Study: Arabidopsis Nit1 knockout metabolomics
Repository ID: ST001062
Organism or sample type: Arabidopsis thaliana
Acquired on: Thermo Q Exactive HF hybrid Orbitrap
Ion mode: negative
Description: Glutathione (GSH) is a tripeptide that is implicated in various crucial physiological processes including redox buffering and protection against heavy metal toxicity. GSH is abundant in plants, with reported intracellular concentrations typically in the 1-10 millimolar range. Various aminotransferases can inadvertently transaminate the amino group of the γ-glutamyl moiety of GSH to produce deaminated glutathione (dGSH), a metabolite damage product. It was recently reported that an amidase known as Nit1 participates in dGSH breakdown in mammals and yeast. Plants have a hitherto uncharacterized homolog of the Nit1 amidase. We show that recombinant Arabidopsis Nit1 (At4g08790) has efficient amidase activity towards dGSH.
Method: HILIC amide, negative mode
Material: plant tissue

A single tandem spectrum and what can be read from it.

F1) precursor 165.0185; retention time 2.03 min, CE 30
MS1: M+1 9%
61.987,16;121.028,100 C7H5O2-;165.019,14 C8H5O4- (precursor)
What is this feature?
Ion formula C8H5O4-; adduct and structure open. This scan alone may not settle the call.
